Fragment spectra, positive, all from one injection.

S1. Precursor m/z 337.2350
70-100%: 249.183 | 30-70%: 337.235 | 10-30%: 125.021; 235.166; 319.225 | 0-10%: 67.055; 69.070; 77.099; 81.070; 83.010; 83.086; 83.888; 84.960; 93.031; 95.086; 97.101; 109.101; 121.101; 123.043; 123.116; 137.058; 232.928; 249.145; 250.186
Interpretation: Ion formula probably C18H34NaO4+. Confidence 0.67. Elutes at 386 s.
Fragment ions: m/z 95.086 C7H11+ | m/z 109.101 C8H13+ | m/z 125.021 C4H6NaO3+ | m/z 137.058 C6H10NaO2+ | m/z 235.166 C13H24NaO2+ (loss of C5H10O2) | m/z 249.145 C13H22NaO3+ (loss of C5H12O) | m/z 249.183 C14H26NaO2+ (loss of C4H8O2) | m/z 319.225 C18H32NaO3+ (loss of H2O) | m/z 337.235 C18H34NaO4+ (precursor)

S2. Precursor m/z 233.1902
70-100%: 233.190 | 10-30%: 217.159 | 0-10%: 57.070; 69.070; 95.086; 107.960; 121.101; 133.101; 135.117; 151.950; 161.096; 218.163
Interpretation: C16H25O+; most likely C16H24O as [M+H]+. No structure assigned. Confidence 0.88. Elutes at 394 s.
Fragment ions: m/z 57.070 C4H9+ (loss of C12H16O) | m/z 69.070 C5H9+ (loss of C11H16O) | m/z 95.086 C7H11+ (loss of C9H14O) | m/z 121.101 C9H13+ (loss of C7H12O) | m/z 133.101 C10H13+ (loss of C6H12O) | m/z 135.117 C10H15+ (loss of C6H10O) | m/z 161.096 C11H13O+ (loss of C5H12) | m/z 217.159 C15H21O+ (loss of CH4) | m/z 233.190 C16H25O+ (precursor)
Structure candidates for C16H24O [M+H]+, most likely first: 1-(3,5-ditert-butylphenyl)ethanone, CC(=O)c1cc(C(C)(C)C)cc(C(C)(C)C)c1 12% | 2,6-ditert-butyl-4-ethenylphenol, C=Cc1cc(C(C)(C)C)c(O)c(C(C)(C)C)c1 12% | other 76%

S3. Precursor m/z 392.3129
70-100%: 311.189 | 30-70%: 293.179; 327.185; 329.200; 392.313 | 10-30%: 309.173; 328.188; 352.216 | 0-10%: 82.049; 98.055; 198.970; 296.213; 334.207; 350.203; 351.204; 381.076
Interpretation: Composition C22H43NNaO3+; not identified further. This ion alone may not settle the call. Much of the strong signal is not assigned to this ion. Elutes at 392 s.

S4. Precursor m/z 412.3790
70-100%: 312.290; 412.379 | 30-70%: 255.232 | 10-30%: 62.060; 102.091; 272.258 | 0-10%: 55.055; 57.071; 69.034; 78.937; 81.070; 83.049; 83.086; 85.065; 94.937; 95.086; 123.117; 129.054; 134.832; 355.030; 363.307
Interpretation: C25H50NO3+; most likely C25H49NO3 as [M+H]+. No structure assigned. Class: Fatty Acyls. Confidence 0.88. Elutes at 388 s.
Fragment ions: m/z 57.071 C4H9+ | m/z 62.060 C2H8NO+ | m/z 69.034 C4H5O+ | m/z 81.070 C6H9+ | m/z 83.049 C5H7O+ | m/z 83.086 C6H11+ | m/z 85.065 C5H9O+ | m/z 95.086 C7H11+ | m/z 102.091 C5H12NO+ | m/z 123.117 C9H15+ | m/z 129.054 C6H9O3+ | m/z 255.232 C16H31O2+ (loss of C9H19NO) | m/z 272.258 C16H34NO2+ (loss of C9H16O) | m/z 312.290 C19H38NO2+ (loss of C6H12O) | m/z 412.379 C25H50NO3+ (precursor)
Structure candidates for C25H49NO3 [M+H]+, most likely first: CCCCCCCCCCCCCC(=O)OCCN1C(C)(C)CC(O)CC1(C)C (in silico) 18% | other 82%

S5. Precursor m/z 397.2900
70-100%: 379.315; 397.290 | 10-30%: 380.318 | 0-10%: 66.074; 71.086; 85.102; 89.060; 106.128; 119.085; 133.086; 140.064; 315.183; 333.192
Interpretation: Low-mass fragments fit 133.086 C6H13O3+, 119.085 C9H11+, 89.060 C4H9O2+, 85.102 C6H13+. Formula: undetermined. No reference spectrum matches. Elutes at 382 s.

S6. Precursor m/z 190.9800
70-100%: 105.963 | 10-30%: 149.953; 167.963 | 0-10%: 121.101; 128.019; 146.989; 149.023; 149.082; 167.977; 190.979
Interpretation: Likely inorganic or metal-containing ion. Confidence 0.80. Elutes at 388 s.

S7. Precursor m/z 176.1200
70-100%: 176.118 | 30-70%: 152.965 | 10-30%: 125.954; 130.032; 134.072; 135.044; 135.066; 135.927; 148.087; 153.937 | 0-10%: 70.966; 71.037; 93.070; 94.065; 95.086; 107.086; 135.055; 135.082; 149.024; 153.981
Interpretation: Low-mass fragments fit 148.087 C8H10N3+, 107.086 C8H11+, 95.086 C7H11+, 94.065 C6H8N+, 93.070 C7H9+. Formula: undetermined. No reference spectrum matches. Elutes at 385 s.

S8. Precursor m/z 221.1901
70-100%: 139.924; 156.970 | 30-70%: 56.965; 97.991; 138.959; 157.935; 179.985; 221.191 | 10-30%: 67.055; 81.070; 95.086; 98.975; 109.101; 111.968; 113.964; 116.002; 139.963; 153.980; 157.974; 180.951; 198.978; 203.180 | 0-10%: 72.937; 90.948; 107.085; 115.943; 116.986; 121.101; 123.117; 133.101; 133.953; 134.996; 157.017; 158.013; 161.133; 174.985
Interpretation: C15H25O+; most likely C15H24O as [M+H]+. No structure assigned. Much of the strong signal is not assigned to this ion. Elutes at 395 s.

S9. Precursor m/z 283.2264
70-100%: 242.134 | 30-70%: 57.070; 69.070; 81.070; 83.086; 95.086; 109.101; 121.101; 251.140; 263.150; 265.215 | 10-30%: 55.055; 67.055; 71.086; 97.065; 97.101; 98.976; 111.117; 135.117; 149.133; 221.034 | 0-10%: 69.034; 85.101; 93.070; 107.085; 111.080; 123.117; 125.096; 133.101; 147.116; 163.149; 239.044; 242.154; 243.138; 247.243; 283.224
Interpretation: Composition C17H31O3+; not identified further. A better scan would help confirm this. Confidence 0.97. Elutes at 382 s.
Fragment ions: m/z 55.055 C4H7+ | m/z 57.070 C4H9+ | m/z 67.055 C5H7+ | m/z 69.034 C4H5O+ | m/z 69.070 C5H9+ | m/z 71.086 C5H11+ | m/z 81.070 C6H9+ | m/z 83.086 C6H11+ | m/z 85.101 C6H13+ (loss of C11H18O3) | m/z 93.070 C7H9+ (loss of C10H22O3) | m/z 95.086 C7H11+ (loss of C10H20O3) | m/z 97.065 C6H9O+ (loss of C11H22O2) | m/z 97.101 C7H13+ (loss of C10H18O3) | m/z 107.085 C8H11+ (loss of C9H20O3) | m/z 109.101 C8H13+ (loss of C9H18O3) | m/z 111.080 C7H11O+ (loss of C10H20O2) | m/z 111.117 C8H15+ (loss of C9H16O3) | m/z 121.101 C9H13+ (loss of C8H18O3) | m/z 123.117 C9H15+ (loss of C8H16O3) | m/z 125.096 C8H13O+ (loss of C9H18O2) | m/z 133.101 C10H13+ (loss of C7H18O3) | m/z 135.117 C10H15+ (loss of C7H16O3) | m/z 147.116 C11H15+ (loss of C6H16O3) | m/z 149.133 C11H17+ (loss of C6H14O3) | m/z 163.149 C12H19+ (loss of C5H12O3) | m/z 283.224 C17H31O3+ (precursor)

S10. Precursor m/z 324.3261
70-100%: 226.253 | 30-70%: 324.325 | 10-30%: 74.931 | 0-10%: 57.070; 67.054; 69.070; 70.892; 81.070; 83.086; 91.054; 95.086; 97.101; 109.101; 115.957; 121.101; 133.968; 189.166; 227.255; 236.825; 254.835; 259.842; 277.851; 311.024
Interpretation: Ion formula probably C21H42NO+. Confidence 0.74. Elutes at 384 s.
Fragment ions: m/z 69.070 C5H9+ | m/z 81.070 C6H9+ | m/z 83.086 C6H11+ | m/z 91.054 C7H7+ | m/z 95.086 C7H11+ | m/z 121.101 C9H13+ | m/z 226.253 C15H32N+ (loss of C6H10O) | m/z 324.325 C21H42NO+ (precursor)

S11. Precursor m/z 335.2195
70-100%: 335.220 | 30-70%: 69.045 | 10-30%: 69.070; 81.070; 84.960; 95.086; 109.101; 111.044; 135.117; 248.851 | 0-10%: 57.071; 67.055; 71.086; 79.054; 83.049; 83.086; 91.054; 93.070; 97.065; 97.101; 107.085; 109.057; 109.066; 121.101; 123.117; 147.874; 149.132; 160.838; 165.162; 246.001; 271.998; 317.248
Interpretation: C18H32NaO4+; most likely C18H32O4 as [M+Na]+. No structure assigned. A better scan would help confirm this. Confidence 0.71. Elutes at 397 s.
Fragment ions: m/z 57.071 C4H9+ | m/z 67.055 C5H7+ | m/z 69.070 C5H9+ | m/z 71.086 C5H11+ | m/z 79.054 C6H7+ | m/z 81.070 C6H9+ | m/z 83.049 C5H7O+ | m/z 83.086 C6H11+ | m/z 91.054 C7H7+ | m/z 93.070 C7H9+ | m/z 95.086 C7H11+ | m/z 97.065 C6H9O+ | m/z 97.101 C7H13+ | m/z 107.085 C8H11+ | m/z 109.066 C7H9O+ | m/z 109.101 C8H13+ | m/z 111.044 C6H7O2+ | m/z 121.101 C9H13+ | m/z 123.117 C9H15+ | m/z 135.117 C10H15+ | m/z 149.132 C11H17+ (loss of C7H15NaO4) | m/z 335.220 C18H32NaO4+ (precursor)

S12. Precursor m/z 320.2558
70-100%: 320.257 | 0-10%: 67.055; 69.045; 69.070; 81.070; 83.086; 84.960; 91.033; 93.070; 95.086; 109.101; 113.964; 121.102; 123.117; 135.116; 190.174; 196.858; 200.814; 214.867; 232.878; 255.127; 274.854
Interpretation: Composition C18H35NNaO2+; not identified further. This ion alone may not settle the call. Elutes at 396 s.

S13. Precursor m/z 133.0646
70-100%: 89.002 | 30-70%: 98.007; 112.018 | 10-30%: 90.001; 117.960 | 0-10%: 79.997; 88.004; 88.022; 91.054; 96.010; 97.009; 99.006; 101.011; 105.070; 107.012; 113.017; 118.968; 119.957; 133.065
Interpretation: Composition C9H9O+; not identified further. A better scan would help confirm this. Much of the strong signal is not assigned to this ion. Elutes at 383 s.

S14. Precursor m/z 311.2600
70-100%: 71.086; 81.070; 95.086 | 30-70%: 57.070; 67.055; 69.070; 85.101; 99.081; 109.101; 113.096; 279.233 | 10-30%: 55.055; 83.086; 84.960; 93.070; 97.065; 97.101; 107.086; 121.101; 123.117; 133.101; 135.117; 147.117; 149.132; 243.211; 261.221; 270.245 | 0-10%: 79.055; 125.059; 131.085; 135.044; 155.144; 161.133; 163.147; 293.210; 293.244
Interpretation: Tentatively the lipid FA 18:2;O methyl ester (C19H34O3, [M+H]+). Confidence 0.64. Elutes at 390 s.
Fragment ions: m/z 55.055 C4H7+ | m/z 57.070 C4H9+ | m/z 67.055 C5H7+ | m/z 69.070 C5H9+ | m/z 71.086 C5H11+ | m/z 79.055 C6H7+ | m/z 81.070 C6H9+ | m/z 83.086 C6H11+ | m/z 85.101 C6H13+ | m/z 93.070 C7H9+ | m/z 95.086 C7H11+ | m/z 97.065 C6H9O+ | m/z 97.101 C7H13+ | m/z 99.081 C6H11O+ | m/z 107.086 C8H11+ | m/z 109.101 C8H13+ | m/z 113.096 C7H13O+ (loss of C12H22O2) | m/z 121.101 C9H13+ (loss of C10H22O3) | m/z 123.117 C9H15+ (loss of C10H20O3) | m/z 125.059 C7H9O2+ (loss of C12H26O) | m/z 131.085 C10H11+ (loss of C9H24O3) | m/z 133.101 C10H13+ (loss of C9H22O3) | m/z 135.117 C10H15+ (loss of C9H20O3) | m/z 147.117 C11H15+ (loss of C8H20O3) | m/z 149.132 C11H17+ (loss of C8H18O3) | m/z 155.144 C10H19O+ (loss of C9H16O2) | m/z 161.133 C12H17+ (loss of C7H18O3) | m/z 163.147 C12H19+ (loss of C7H16O3) | m/z 243.211 C18H27+ (loss of CH8O3) | m/z 261.221 C18H29O+ (loss of CH6O2) | m/z 279.233 C18H31O2+ (loss of CH4O)

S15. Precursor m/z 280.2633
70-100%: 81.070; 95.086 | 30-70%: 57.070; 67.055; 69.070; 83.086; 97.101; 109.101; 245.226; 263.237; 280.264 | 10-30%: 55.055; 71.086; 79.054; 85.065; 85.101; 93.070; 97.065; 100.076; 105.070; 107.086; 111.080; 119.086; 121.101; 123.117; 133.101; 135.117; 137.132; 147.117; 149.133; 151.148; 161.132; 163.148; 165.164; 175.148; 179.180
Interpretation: Composition C18H34NO+; not identified further. Class: Fatty Acyls. Confidence 1.00. Elutes at 389 s.
Fragment ions: m/z 55.055 C4H7+ | m/z 57.070 C4H9+ | m/z 67.055 C5H7+ | m/z 69.070 C5H9+ | m/z 71.086 C5H11+ | m/z 79.054 C6H7+ | m/z 81.070 C6H9+ (loss of C12H25NO) | m/z 83.086 C6H11+ (loss of C12H23NO) | m/z 85.065 C5H9O+ (loss of C13H25N) | m/z 85.101 C6H13+ (loss of C12H21NO) | m/z 93.070 C7H9+ (loss of C11H25NO) | m/z 95.086 C7H11+ (loss of C11H23NO) | m/z 97.065 C6H9O+ (loss of C12H25N) | m/z 97.101 C7H13+ (loss of C11H21NO) | m/z 100.076 C5H10NO+ (loss of C13H24) | m/z 105.070 C8H9+ (loss of C10H25NO) | m/z 107.086 C8H11+ (loss of C10H23NO) | m/z 109.101 C8H13+ (loss of C10H21NO) | m/z 111.080 C7H11O+ (loss of C11H23N) | m/z 119.086 C9H11+ (loss of C9H23NO) | m/z 121.101 C9H13+ (loss of C9H21NO) | m/z 123.117 C9H15+ (loss of C9H19NO) | m/z 133.101 C10H13+ (loss of C8H21NO) | m/z 135.117 C10H15+ (loss of C8H19NO) | m/z 137.132 C10H17+ (loss of C8H17NO) | m/z 147.117 C11H15+ (loss of C7H19NO) | m/z 149.133 C11H17+ (loss of C7H17NO) | m/z 151.148 C11H19+ (loss of C7H15NO) | m/z 163.148 C12H19+ (loss of C6H15NO) | m/z 165.164 C12H21+ (loss of C6H13NO) | m/z 179.180 C13H23+ (loss of C5H11NO) | m/z 245.226 C18H29+ (loss of H2O + NH3) | m/z 263.237 C18H31O+ (loss of NH3) | m/z 280.264 C18H34NO+ (precursor)

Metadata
Acquired on: Q Exactive
Sample: method: C18 reverse phase, positive mode, Q Exactive; run type: blank
Data set: ONR Primary - plasma
Keywords: sleep, GNPS, plasma, metabolomics
